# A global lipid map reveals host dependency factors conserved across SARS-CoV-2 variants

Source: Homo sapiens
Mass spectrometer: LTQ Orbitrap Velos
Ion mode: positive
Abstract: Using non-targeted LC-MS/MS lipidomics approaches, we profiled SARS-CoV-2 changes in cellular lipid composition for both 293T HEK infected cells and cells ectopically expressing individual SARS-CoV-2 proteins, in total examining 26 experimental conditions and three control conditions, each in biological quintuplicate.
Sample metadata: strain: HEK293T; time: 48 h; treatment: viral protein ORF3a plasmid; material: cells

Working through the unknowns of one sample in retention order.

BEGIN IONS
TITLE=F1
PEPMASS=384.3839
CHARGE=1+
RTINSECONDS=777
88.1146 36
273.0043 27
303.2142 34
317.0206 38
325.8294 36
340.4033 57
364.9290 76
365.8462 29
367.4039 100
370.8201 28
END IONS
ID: Tentative composition C24H50NO2+. Much of the strong signal is not assigned to this ion.

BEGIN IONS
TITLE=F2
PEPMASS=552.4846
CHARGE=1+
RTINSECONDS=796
97.1017 7 C7H13+
107.9272 3
111.1176 6 C8H15+
133.0862 100
177.1123 23
195.1230 5 C8H19O5+
239.1507 3
275.2177 5
277.9102 4
283.1759 14 C12H27O7+
END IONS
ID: Tentatively CCCCCCCCCCCCCCCCCCOCCOCCOCCOCCOCCOCCO or a related isomer (C30H62O7, [M+NH4]+).
Possible structures for C30H62O7 [M+NH4]+ (probability): CCCCCCCCCCCCCCCCCCOCCOCCOCCOCCOCCOCCO: 55%; not listed: 45%

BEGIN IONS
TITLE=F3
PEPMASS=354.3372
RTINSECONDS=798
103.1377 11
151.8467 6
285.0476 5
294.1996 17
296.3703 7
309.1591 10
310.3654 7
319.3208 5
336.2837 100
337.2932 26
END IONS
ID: Tentative composition C22H44NO2+. Much of the strong signal is not assigned to this ion.

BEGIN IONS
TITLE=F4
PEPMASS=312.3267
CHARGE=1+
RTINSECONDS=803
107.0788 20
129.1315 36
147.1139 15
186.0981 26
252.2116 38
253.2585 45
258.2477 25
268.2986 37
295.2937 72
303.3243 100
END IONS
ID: Tentative composition C20H42NO+. A better scan would help confirm this. Much of the strong signal is not assigned to this ion.

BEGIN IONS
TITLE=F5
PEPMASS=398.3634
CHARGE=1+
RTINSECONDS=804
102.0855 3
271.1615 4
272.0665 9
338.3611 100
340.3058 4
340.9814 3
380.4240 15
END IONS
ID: Ion formula C24H48NO3+; adduct and structure open. A better scan would help confirm this.

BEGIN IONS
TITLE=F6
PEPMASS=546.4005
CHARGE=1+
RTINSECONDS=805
121.0649 31 C8H9O+
128.9538 10
133.0862 100
147.0809 16 C10H11O+
165.0912 50 C10H13O2+
177.1117 24
209.1175 14 C12H17O3+
247.2057 44 C17H27O+
291.2326 75 C19H31O2+
403.2342 14 C20H35O8+
END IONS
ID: Tentatively CCCCCCCCCc1ccc(OCCOCCOCCOCCOCCOCCOCCO)cc1 or a related isomer (C29H52O8, [M+NH4]+).
Possible structures for C29H52O8 [M+NH4]+ (probability): CCCCCCCCCc1ccc(OCCOCCOCCOCCOCCOCCOCCO)cc1: 21%; CCCCCCC(C)(C)c1ccc(OCCOCCOCCOCCOCCOCCOCCO)cc1: 17%; not listed: 62%

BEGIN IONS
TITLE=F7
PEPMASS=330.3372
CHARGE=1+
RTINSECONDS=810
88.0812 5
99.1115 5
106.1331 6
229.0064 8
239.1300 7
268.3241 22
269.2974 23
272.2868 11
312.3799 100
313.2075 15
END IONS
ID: Tentative composition C20H44NO2+. Much of the strong signal is not assigned to this ion.

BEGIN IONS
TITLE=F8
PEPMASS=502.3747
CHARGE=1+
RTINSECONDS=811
119.8608 7
121.0650 45 C8H9O+
133.0860 100
165.0912 67 C10H13O2+
177.1127 26
209.1174 31 C12H17O3+
247.2068 46 C17H27O+
291.2319 65
359.2089 37
438.8649 8
END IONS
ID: Tentatively CCCCCCCCCc1ccc(OCCOCCOCCOCCOCCOCCO)cc1 or a related isomer (C27H48O7, [M+NH4]+). Likely class: Benzene and substituted derivatives.
Possible structures for C27H48O7 [M+NH4]+ (probability): CCCCCCCCCc1ccc(OCCOCCOCCOCCOCCOCCO)cc1: 37%; CCCCCCC(C)(C)c1ccc(OCCOCCOCCOCCOCCOCCO)cc1: 29%; CCC(C)CCC(CC)c1ccc(OCCOCCOCCOCCOCCOCCO)cc1: 4%; not listed: 30%

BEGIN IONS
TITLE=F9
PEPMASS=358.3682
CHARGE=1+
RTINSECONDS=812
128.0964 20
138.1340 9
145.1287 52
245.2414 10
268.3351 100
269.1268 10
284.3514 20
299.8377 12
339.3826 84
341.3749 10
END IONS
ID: Tentative composition C22H48NO2+.

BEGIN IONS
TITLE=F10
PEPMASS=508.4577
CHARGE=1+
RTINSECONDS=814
97.1010 11 C7H13+
117.0901 5
133.0861 100
177.1125 20
195.1224 9 C8H19O5+
202.1807 4 C11H24NO2+
239.1494 22 C10H23O6+
312.2181 5
336.3640 7
491.4305 8 C28H59O6+ (NH3 lost)
END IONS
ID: Tentatively 2-[2-[2-[2-(2-octadecoxyethoxy)ethoxy]ethoxy]ethoxy]ethanol, CCCCCCCCCCCCCCCCCCOCCOCCOCCOCCOCCO or a related isomer (C28H58O6, [M+NH4]+).
Possible structures for C28H58O6 [M+NH4]+ (probability): 2-[2-[2-[2-(2-octadecoxyethoxy)ethoxy]ethoxy]ethoxy]ethanol, CCCCCCCCCCCCCCCCCCOCCOCCOCCOCCOCCO: 51%; not listed: 49%

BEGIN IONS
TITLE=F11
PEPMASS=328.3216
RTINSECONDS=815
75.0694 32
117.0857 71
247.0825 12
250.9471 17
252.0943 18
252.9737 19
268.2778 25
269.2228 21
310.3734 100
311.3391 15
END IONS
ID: Tentative composition C20H42NO2+. Much of the strong signal is not assigned to this ion.

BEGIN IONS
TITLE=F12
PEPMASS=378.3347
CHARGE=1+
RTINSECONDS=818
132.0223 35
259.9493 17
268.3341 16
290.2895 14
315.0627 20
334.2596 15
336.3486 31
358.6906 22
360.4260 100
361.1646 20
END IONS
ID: Tentative composition C22H45NNaO2+. Another ion of the same compound would help confirm this. Much of the strong signal is not assigned to this ion.

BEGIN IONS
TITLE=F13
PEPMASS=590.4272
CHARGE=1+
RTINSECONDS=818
121.0645 20 C8H9O+
133.0861 100
147.0801 14 C10H11O+
165.0915 21 C10H13O2+
177.1116 22
209.1164 19
247.2059 44 C17H27O+
291.2321 74 C19H31O2+
461.2486 7
494.0123 6
END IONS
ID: Tentatively CCCCCCCCCc1ccc(OCCOCCOCCOCCOCCOCCOCCOCCO)cc1 or a related isomer (C31H56O9, [M+NH4]+).
Possible structures for C31H56O9 [M+NH4]+ (probability): CCCCCCCCCc1ccc(OCCOCCOCCOCCOCCOCCOCCOCCO)cc1: 33%; CCC(C)CCC(CC)c1ccc(OCCOCCOCCOCCOCCOCCOCCOCCO)cc1: 4%; CCCCCCC(C)(C)c1ccc(OCCOCCOCCOCCOCCOCCOCCOCCO)cc1: 4%; CCCCC(CCCC)c1ccc(OCCOCCOCCOCCOCCOCCOCCOCCO)cc1: 3%; not listed: 56%

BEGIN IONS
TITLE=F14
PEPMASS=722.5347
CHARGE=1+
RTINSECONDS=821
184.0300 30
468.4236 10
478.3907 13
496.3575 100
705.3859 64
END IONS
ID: Tentative composition C38H77NO9P+. A better scan would help confirm this.

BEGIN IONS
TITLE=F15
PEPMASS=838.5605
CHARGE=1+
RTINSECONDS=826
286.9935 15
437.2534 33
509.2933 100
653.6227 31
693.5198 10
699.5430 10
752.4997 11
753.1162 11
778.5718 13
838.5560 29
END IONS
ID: Tentative composition C46H81NO10P+. A better scan would help confirm this.

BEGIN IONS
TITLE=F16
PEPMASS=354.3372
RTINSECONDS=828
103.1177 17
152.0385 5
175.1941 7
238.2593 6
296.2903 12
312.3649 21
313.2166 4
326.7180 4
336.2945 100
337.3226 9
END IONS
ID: Tentative composition C22H44NO2+. Much of the strong signal is not assigned to this ion.

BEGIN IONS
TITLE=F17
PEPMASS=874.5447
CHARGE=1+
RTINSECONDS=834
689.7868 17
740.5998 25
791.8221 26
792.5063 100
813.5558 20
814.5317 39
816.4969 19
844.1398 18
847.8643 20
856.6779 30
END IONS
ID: Tentative composition C45H81NO13P+.

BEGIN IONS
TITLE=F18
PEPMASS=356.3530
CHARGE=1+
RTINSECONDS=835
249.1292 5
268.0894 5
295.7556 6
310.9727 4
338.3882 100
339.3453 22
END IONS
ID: Tentative composition C22H46NO2+. Much of the strong signal is not assigned to this ion.

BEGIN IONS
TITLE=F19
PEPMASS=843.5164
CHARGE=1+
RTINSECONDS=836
120.9662 24
195.0043 9
322.1557 3
339.2896 54 C21H39O3+
361.2733 7 C23H37O3+
385.2741 35 C25H37O3+
407.2567 32
459.2494 37 C21H41NaO7P+
487.2211 8 C25H37NaO6P+
505.2336 100 C25H39NaO7P+
END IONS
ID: Tentative composition C46H77NaO10P+.

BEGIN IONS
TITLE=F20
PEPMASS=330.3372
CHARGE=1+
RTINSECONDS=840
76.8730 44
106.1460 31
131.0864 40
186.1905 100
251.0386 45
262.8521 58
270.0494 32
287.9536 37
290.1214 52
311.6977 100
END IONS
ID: Tentative composition C20H44NO2+. Much of the strong signal is not assigned to this ion.

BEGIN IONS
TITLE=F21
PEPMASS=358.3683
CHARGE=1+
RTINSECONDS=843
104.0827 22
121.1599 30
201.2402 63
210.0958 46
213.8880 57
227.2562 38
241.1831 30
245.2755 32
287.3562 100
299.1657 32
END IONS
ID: Tentative composition C22H48NO2+. Much of the strong signal is not assigned to this ion.

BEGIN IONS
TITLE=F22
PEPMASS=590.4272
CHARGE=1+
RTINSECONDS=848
121.0649 24 C8H9O+
133.0862 100
147.0811 10 C10H11O+
165.0915 24 C10H13O2+
177.1129 22
209.1180 15 C12H17O3+
247.2055 40 C17H27O+
291.2320 70 C19H31O2+
350.1297 10
497.1734 6
END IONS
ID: Tentatively CCCCCCCCCc1ccc(OCCOCCOCCOCCOCCOCCOCCOCCO)cc1 or a related isomer (C31H56O9, [M+NH4]+).
Possible structures for C31H56O9 [M+NH4]+ (probability): CCCCCCCCCc1ccc(OCCOCCOCCOCCOCCOCCOCCOCCO)cc1: 34%; CCC(C)CCC(CC)c1ccc(OCCOCCOCCOCCOCCOCCOCCOCCO)cc1: 4%; CCCCCCC(C)(C)c1ccc(OCCOCCOCCOCCOCCOCCOCCOCCO)cc1: 4%; CCCCC(CCCC)c1ccc(OCCOCCOCCOCCOCCOCCOCCOCCO)cc1: 3%; not listed: 55%

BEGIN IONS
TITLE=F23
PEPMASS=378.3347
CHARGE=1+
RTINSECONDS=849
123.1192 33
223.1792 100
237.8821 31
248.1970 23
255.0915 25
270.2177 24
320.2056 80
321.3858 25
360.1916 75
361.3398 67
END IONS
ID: Tentative composition C22H45NNaO2+. Another ion of the same compound would help confirm this. Much of the strong signal is not assigned to this ion.

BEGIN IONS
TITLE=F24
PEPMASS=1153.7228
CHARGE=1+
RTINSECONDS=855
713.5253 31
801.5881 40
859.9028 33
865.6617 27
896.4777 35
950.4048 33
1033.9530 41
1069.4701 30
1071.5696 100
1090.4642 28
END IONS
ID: Tentative composition C57H105N2O21+. Another ion of the same compound would help confirm this.

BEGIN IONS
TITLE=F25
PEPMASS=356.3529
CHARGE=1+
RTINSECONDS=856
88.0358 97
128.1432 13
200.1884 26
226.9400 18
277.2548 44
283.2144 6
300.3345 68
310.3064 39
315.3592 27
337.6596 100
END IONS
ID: Ion C22H46NO2+, likely [M+H]+ of C22H45NO2; structure open. Much of the strong signal is not assigned to this ion.

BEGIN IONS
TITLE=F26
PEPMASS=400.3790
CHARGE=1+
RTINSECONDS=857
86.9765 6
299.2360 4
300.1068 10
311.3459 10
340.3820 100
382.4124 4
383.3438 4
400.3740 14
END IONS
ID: Tentative composition C24H50NO3+. Much of the strong signal is not assigned to this ion.

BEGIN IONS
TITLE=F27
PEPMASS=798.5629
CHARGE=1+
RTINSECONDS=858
146.9819 18 C2H5NaO4P+
593.5144 3
615.4962 100 C37H68NaO5+
739.4885 18 C39H73NaO9P+ (C3H9N lost)
798.5646 5 C42H82NNaO9P+ precursor
END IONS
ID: Ion C42H82NNaO9P+, likely [M+Na]+ of C42H82NO9P; structure open.

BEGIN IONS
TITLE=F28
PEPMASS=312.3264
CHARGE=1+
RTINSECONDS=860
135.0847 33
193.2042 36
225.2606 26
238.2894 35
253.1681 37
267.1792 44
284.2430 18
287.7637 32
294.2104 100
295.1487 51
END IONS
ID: Tentative composition C20H42NO+. A better scan would help confirm this. Much of the strong signal is not assigned to this ion.

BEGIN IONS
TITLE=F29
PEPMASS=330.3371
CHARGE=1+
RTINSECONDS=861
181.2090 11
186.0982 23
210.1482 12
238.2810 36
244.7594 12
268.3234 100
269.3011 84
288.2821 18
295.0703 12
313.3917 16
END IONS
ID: Tentative composition C20H44NO2+. Much of the strong signal is not assigned to this ion.

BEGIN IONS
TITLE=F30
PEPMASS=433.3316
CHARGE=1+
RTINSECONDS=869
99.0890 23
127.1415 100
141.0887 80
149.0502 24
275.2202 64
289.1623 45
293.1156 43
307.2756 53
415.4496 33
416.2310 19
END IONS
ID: Tentative composition C27H45O4+. A better scan would help confirm this. Much of the strong signal is not assigned to this ion.
